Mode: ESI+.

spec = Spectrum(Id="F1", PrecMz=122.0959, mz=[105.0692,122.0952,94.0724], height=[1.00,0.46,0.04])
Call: Ion formula C8H12N+; adduct and structure open. Class: Benzene and substituted derivatives. A better scan would help confirm this. (p = 0.95). Observed at 1.2 min.
Peaks:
- 105.0692 C8H9+ (loss of NH3)
- 122.0952 C8H12N+ precursor

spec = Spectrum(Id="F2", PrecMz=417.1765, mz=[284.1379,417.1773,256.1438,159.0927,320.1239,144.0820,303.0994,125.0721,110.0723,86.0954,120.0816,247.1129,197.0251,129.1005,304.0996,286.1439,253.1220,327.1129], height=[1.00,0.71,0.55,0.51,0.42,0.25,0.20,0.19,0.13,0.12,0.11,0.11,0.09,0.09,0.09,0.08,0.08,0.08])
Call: Likely formula C20H24N4O6 ([M+H]+, ion C20H25N4O6+). (p = 0.81). Observed at 1.4 min.
Possible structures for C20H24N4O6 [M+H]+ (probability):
- O=C(O)CC(NC(=O)C(Cc1c[nH]c2ccccc12)NC(=O)C1CCCN1)C(=O)O 20%
- NC(Cc1c[nH]c2ccccc12)C(=O)N1CCCC1C(=O)NC(CC(=O)O)C(=O)O 5%
- not listed 75%
Peaks:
- 86.0954 C5H12N+
- 120.0816 C8H10N+
- 247.1129 C18H15O+
- 253.1220 C17H17O2+
- 256.1438 C15H18N3O+
- 284.1379 C16H18N3O2+
- 303.0994 C18H13N3O2+•
- 320.1239 C15H18N3O5+ (loss of C5H7NO)
- 417.1773 C20H25N4O6+ precursor

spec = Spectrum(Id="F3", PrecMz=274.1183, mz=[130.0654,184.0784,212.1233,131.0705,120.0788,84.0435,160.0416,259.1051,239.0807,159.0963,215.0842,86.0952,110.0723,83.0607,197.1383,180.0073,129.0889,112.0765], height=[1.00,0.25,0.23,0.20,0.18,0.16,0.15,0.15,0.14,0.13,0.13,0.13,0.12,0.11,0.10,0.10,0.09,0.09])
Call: Best ion formula, uncertain: C14H16N3O3+. A better scan would help confirm this. Observed at 1.5 min.

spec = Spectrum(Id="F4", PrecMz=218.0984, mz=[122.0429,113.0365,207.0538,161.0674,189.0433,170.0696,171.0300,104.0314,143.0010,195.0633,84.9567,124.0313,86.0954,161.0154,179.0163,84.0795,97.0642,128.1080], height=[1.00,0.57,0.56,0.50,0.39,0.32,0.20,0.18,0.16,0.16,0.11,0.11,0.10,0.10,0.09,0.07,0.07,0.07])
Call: By mass alone: 86.0954 C5H12N+. No formula scored well. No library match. Observed at 1.6 min.

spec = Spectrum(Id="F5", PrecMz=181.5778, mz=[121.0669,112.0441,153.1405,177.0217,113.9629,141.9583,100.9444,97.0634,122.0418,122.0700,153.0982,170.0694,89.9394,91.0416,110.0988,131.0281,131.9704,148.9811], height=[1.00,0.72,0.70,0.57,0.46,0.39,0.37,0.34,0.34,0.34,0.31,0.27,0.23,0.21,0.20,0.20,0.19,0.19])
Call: No formula scored well. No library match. Observed at 1.7 min.

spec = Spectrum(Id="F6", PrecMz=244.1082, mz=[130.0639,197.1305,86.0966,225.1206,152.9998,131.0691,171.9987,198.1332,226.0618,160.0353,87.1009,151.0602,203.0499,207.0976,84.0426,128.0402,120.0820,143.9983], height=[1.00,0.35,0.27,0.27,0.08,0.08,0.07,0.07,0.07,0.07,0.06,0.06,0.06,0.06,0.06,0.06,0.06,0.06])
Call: Likely formula C13H13N3O2 ([M+H]+, ion C13H14N3O2+). (p = 0.86). Observed at 1.7 min.
Peaks:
- 130.0639 C9H8N+

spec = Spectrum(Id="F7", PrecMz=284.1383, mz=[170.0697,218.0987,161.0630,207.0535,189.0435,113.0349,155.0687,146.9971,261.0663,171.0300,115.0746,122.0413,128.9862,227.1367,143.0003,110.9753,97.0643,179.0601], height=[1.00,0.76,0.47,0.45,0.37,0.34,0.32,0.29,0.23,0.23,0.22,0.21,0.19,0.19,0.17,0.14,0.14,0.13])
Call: No formula scored well. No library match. Observed at 1.8 min.

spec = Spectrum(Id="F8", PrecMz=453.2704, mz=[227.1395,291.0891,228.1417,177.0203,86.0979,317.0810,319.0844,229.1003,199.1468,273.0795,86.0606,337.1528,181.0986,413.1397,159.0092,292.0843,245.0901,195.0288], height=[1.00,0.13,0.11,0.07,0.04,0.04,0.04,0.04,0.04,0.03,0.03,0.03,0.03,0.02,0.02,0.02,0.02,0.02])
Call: Best ion formula, uncertain: C22H37N4O6+. (p = 0.63). Observed at 1.8 min.
Peaks:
- 227.1395 C11H19N2O3+

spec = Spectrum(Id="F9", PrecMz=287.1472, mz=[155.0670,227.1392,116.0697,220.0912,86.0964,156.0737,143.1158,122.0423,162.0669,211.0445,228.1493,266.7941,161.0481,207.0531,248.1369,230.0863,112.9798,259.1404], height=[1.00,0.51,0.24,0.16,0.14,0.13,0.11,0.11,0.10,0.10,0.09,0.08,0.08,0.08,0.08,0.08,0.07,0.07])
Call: By mass alone: 116.0697 C5H10NO2+, 86.0964 C5H12N+. No formula scored well. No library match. Observed at 1.8 min.

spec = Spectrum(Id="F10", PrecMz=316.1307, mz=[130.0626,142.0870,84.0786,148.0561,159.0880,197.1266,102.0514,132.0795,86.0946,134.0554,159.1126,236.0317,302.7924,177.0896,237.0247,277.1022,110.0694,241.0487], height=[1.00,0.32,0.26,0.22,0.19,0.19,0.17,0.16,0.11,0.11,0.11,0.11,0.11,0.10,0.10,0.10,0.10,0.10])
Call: Likely formula C16H17N3O4 ([M+H]+, ion C16H18N3O4+). A better scan would help confirm this. (p = 0.71). Observed at 1.9 min.
Peaks:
- 132.0795 C9H10N+
- 134.0554 C3H8N3O3+
- 142.0870 C7H12NO2+
- 177.0896 C11H13O2+
- 241.0487 C14H9O4+ (loss of C2H9N3)

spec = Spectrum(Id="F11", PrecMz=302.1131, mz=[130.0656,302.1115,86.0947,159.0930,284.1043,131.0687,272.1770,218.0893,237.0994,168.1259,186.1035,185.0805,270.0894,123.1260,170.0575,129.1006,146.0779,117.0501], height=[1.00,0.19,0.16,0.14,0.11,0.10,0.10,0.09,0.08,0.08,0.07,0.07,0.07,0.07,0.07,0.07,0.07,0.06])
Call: Best ion formula, uncertain: C15H16N3O4+. (p = 0.58). Observed at 1.9 min.
Peaks:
- 130.0656 C9H8N+
- 185.0805 C9H13O4+
- 284.1043 C15H14N3O3+ (loss of H2O)
- 302.1115 C15H16N3O4+ precursor

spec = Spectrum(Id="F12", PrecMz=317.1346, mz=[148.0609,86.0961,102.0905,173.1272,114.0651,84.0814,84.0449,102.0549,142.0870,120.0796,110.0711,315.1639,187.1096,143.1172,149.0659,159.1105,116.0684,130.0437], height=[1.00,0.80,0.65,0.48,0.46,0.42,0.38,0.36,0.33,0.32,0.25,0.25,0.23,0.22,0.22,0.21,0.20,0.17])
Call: Likely formula C13H20N2O7 ([M+H]+, ion C13H21N2O7+). Class: Carboxylic acids and derivatives. A better scan would help confirm this. (p = 0.87). Observed at 2.1 min.
Peaks:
- 84.0449 C4H6NO+
- 84.0814 C5H10N+
- 86.0961 C5H12N+
- 102.0549 C4H8NO2+
- 102.0905 C5H12NO+
- 120.0796 C8H10N+
- 142.0870 C7H12NO2+
- 143.1172 C7H15N2O+
- 148.0609 C5H10NO4+
- 173.1272 C8H17N2O2+

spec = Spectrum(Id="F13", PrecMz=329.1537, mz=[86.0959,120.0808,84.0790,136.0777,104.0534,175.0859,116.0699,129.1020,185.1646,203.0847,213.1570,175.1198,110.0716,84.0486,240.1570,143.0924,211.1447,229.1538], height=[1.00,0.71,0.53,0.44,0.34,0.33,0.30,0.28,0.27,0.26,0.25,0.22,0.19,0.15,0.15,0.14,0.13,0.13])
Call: By mass alone: 120.0808 C8H10N+, 116.0699 C5H10NO2+, 86.0959 C5H12N+. Possible markers: 120.0808 (phenylalanine immonium), 86.0959 (leucine or isoleucine immonium). No formula scored well. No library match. Observed at 2.1 min.

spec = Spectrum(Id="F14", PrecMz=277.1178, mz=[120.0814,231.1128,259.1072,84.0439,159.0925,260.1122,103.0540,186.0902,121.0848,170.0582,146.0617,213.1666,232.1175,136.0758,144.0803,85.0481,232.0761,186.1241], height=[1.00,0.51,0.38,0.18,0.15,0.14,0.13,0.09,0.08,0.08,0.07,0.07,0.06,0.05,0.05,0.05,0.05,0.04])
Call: [M+H]+ of C14H16N2O4; a weak lead is 3-(5-benzyl-3,6-dioxopiperazin-2-yl)propanoic acid, O=C(O)CCC1NC(=O)C(Cc2ccccc2)NC1=O or something close to it. (p = 0.63). Observed at 2.1 min.
Possible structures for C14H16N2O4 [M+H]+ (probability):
- 3-(5-benzyl-3,6-dioxopiperazin-2-yl)propanoic acid, O=C(O)CCC1NC(=O)C(Cc2ccccc2)NC1=O 63%
- not listed 37%
Peaks:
- 84.0439 C4H6NO+
- 103.0540 C8H7+
- 120.0814 C8H10N+
- 136.0758 C8H10NO+
- 144.0803 C10H10N+
- 186.0902 C12H12NO+ (loss of C2H5NO3)
- 231.1128 C13H15N2O2+ (loss of CH2O2)
- 259.1072 C14H15N2O3+ (loss of H2O)

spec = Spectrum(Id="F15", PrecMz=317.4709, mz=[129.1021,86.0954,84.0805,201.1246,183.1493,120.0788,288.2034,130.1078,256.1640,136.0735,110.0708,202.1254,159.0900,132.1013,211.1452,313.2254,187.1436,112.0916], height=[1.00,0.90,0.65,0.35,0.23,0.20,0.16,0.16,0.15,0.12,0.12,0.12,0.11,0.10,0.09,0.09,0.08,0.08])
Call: By mass alone: 86.0954 C5H12N+, 84.0805 C5H10N+. Possible markers: 86.0954 (leucine or isoleucine immonium), 84.0805 (lysine or pipecolate immonium). No formula scored well. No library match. Observed at 2.2 min.

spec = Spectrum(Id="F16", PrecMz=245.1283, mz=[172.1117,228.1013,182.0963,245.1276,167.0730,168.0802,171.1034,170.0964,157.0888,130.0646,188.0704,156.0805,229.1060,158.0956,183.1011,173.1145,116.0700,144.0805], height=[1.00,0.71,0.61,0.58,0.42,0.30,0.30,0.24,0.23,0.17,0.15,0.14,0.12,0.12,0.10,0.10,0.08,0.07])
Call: [M+H]+ of C14H16N2O2; a weak lead is CC1(C)NC(C(=O)O)Cc2c1[nH]c1ccccc21 or something close to it. (p = 0.50). Observed at 2.3 min.
Possible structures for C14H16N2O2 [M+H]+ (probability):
- CC1(C)NC(C(=O)O)Cc2c1[nH]c1ccccc21 36%
- CCC1NC(C(=O)O)Cc2c1[nH]c1ccccc21 18%
- not listed 46%
Peaks:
- 116.0700 C5H10NO2+
- 130.0646 C9H8N+
- 144.0805 C10H10N+
- 156.0805 C11H10N+ (loss of C3H7NO2)
- 157.0888 C11H11N+•
- 158.0956 C11H12N+ (loss of C3H5NO2)
- 167.0730 C12H9N+•
- 168.0802 C12H10N+ (loss of C2H7NO2)
- 170.0964 C12H12N+ (loss of C2H5NO2)
- 171.1034 C12H13N+•
- 172.1117 C12H14N+ (loss of C2H3NO2)
- 182.0963 C13H12N+ (loss of CH5NO2)
- 188.0704 C11H10NO2+ (loss of C3H7N)
- 228.1013 C14H14NO2+ (loss of NH3)
- 245.1276 C14H17N2O2+ precursor

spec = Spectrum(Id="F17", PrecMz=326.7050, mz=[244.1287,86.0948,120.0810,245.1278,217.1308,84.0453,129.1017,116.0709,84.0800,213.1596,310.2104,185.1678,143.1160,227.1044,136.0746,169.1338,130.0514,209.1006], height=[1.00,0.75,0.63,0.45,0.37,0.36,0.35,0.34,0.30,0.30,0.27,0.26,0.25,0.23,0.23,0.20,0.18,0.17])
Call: By mass alone: 120.0810 C8H10N+, 116.0709 C5H10NO2+, 84.0800 C5H10N+, 84.0453 C4H6NO+. Possible markers: 120.0810 (phenylalanine immonium), 84.0800 (lysine or pipecolate immonium), 84.0453 (glutamate or glutamine fragment). No formula scored well. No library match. Observed at 2.5 min.

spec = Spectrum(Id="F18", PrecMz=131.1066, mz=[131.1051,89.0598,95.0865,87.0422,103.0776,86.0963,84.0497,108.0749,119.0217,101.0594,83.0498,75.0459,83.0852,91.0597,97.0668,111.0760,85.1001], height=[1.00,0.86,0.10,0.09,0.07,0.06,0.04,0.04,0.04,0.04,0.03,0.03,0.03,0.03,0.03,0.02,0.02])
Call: Likely formula C7H14O2 ([M+H]+, ion C7H15O2+). Class: Fatty Acyls. A better scan would help confirm this. (p = 0.92). Observed at 3.1 min.
Possible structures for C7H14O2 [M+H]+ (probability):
- Heptanoate, CCCCCCC(=O)O 32%
- 2-methylhexanoic acid, CCCCC(C)C(=O)O 5%
- 5-methylhexanoic acid, CC(C)CCCC(=O)O 4%
- CCCC(C)CC(=O)O 4%
- Methyl hexanoate, CCCCCC(=O)OC 3%
- not listed 52%
Peaks:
- 101.0594 C5H9O2+ (loss of C2H6)
- 131.1051 C7H15O2+ precursor

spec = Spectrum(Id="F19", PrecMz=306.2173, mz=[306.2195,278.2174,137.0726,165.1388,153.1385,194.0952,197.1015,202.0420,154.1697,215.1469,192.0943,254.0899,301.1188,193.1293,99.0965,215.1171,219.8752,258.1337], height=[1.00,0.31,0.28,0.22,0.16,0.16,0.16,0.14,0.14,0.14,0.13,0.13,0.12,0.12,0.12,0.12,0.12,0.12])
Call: By mass alone: 165.1388 C10H17N2+, 153.1385 C9H17N2+. No formula scored well. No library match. Observed at 3.2 min.

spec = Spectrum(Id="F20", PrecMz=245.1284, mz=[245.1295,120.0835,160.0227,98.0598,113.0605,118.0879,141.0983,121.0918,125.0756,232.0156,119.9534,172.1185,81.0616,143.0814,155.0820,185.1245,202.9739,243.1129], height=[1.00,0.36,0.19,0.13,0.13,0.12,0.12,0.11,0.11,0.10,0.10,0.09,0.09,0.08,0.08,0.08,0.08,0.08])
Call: Likely formula C14H16N2O2 ([M+H]+, ion C14H17N2O2+). Observed at 3.5 min.

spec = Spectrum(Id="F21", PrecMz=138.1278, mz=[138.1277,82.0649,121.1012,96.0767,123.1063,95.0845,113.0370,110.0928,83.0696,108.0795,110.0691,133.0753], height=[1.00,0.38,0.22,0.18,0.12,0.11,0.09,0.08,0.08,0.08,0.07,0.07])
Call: Ion formula C9H16N+; adduct and structure open. A better scan would help confirm this. (p = 0.97). Observed at 3.5 min.
Peaks:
- 82.0649 C5H8N+ (loss of C4H8)
- 95.0845 C7H11+ (loss of C2H5N)
- 108.0795 C7H10N+ (loss of C2H6)
- 121.1012 C9H13+ (loss of NH3)
- 138.1277 C9H16N+ precursor

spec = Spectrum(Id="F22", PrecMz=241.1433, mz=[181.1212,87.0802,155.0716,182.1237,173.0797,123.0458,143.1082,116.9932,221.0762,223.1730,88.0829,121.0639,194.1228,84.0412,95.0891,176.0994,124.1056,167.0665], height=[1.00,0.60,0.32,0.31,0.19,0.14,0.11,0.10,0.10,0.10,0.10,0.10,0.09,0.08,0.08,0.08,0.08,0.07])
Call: Best ion formula, uncertain: C13H21O4+. A better scan would help confirm this. (p = 0.74). Observed at 3.7 min.
Peaks:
- 87.0802 C5H11O+
- 121.0639 C8H9O+
- 173.0797 C8H13O4+ (loss of C5H8)
- 181.1212 C11H17O2+ (loss of C2H4O2)

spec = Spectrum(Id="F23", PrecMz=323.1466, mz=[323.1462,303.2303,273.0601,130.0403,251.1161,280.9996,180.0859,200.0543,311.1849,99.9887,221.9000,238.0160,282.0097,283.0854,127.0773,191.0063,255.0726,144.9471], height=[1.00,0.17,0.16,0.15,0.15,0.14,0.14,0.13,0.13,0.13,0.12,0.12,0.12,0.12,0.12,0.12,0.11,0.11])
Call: Best ion formula, uncertain: C15H24NaO6+. Another ion of the same compound would help confirm this. Much of the strong signal is not assigned to this ion. Observed at 3.8 min.

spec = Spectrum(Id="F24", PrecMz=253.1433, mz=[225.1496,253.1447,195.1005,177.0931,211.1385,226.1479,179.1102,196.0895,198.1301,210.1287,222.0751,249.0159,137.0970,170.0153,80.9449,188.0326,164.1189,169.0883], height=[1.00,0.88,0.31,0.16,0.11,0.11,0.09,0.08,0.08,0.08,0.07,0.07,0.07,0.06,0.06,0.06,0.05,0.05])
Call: Candidate ion formulas, none certain: C14H21O4+ (31% of fragment height). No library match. Observed at 3.8 min.

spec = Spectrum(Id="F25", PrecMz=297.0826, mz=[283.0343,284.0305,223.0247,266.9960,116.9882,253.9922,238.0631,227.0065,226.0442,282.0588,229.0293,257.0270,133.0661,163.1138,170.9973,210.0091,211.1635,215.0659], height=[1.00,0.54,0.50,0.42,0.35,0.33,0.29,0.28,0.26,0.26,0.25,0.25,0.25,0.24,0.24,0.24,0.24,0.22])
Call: Best ion formula, uncertain: C12H13F3N2NaO2+. A better scan would help confirm this. Much of the strong signal is not assigned to this ion. Observed at 4.2 min.

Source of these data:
Study organism: Homo sapiens
MS platform: maXis
Preparation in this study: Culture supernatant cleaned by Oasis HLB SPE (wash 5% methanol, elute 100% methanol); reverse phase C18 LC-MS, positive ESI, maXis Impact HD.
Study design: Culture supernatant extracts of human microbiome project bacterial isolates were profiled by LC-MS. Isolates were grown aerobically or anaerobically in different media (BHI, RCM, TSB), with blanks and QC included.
Run details: material: culture supernatant; medium: reinforced clostridial medium; strain: Propionibacterium acnes HL013PA1; setting: anaerobic; extract: SPE, 100% methanol elution; method: C18 reverse phase, positive ESI, maXis Impact HD
Project: HMP cultures full set
Accession: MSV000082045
